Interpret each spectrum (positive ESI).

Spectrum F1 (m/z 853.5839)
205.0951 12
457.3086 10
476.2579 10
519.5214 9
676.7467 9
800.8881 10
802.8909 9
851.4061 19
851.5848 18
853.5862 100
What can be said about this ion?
Best ion formula, uncertain: C42H86NaO15+. Another ion of the same compound would help confirm this. It comes off at 364 s.

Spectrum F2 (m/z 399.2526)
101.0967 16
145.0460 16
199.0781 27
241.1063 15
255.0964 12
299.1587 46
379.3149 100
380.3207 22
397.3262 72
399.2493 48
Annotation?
Best ion formula, uncertain: C18H40O7P+. A better scan would help confirm this. Much of the strong signal is not assigned to this ion. It comes off at 366 s.

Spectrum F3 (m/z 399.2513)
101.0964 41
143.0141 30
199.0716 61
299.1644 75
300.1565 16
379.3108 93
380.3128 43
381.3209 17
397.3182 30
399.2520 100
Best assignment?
Ion formula C18H40O7P+; adduct and structure open. It comes off at 366 s.

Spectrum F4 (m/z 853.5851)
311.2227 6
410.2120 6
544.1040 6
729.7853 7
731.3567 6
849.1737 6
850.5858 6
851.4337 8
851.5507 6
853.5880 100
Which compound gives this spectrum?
Best ion formula, uncertain: C42H86NaO15+. Another ion of the same compound would help confirm this. It comes off at 366 s.

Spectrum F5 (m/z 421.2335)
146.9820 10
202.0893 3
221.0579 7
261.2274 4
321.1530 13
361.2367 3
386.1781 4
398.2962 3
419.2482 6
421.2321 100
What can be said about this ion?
Ion formula C18H39NaO7P+; adduct and structure open. A better scan would help confirm this. It comes off at 367 s.

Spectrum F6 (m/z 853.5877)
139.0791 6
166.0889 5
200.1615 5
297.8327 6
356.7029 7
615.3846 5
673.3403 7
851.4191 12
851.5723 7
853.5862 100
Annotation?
Best ion formula, uncertain: C42H86NaO15+. Another ion of the same compound would help confirm this. It comes off at 367 s.

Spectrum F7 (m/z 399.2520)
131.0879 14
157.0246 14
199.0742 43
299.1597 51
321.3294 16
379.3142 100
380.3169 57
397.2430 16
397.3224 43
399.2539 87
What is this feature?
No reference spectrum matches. Formula: undetermined. It comes off at 368 s.

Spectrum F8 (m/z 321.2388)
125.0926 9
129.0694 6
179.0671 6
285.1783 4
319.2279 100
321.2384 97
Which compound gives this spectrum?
Best ion formula, uncertain: C18H34NaO3+. Another ion of the same compound would help confirm this. It comes off at 368 s.

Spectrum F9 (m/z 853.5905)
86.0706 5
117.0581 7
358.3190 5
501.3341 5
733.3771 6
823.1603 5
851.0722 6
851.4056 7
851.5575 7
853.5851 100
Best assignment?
Best ion formula, uncertain: C42H86NaO15+. Another ion of the same compound would help confirm this. It comes off at 368 s.

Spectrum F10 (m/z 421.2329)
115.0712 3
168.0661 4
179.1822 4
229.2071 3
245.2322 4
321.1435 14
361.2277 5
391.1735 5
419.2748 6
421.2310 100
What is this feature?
[M+Na]+ of C18H39O7P; best candidate, uncertain: Tri(butoxyethyl)phosphate, CCCCOCCOP(=O)(OCCOCCCC)OCCOCCCC. It comes off at 369 s.

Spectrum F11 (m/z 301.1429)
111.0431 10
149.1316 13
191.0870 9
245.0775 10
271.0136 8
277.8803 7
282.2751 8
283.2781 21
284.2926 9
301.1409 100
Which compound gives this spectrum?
Best ion formula, uncertain: C16H22NaO4+. A better scan would help confirm this. It comes off at 376 s.

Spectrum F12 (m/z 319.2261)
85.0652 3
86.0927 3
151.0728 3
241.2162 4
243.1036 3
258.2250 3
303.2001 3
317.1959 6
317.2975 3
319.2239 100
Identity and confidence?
Ion formula C20H31O3+; adduct and structure open. A better scan would help confirm this. It comes off at 376 s.

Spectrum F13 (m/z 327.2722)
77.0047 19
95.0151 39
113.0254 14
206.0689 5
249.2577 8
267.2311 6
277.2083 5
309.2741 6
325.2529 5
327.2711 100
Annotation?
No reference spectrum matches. Formula: undetermined. It comes off at 380 s.

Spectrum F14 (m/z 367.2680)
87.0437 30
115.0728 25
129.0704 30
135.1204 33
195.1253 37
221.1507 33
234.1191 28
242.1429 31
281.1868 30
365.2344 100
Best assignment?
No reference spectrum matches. Formula: undetermined. By mass alone: 129.0704 C10H9+, 87.0437 C4H7O2+. It comes off at 380 s.

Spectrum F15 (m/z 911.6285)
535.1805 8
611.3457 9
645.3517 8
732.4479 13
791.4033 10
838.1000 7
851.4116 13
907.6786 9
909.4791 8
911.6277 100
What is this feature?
Best ion formula, uncertain: C45H92NaO16+. Another ion of the same compound would help confirm this. It comes off at 381 s.

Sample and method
Mass spectrometer: maXis
Study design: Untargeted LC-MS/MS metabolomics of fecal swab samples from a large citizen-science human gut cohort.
This injection: run type: blank
Data set: AmericanGut3K dataset
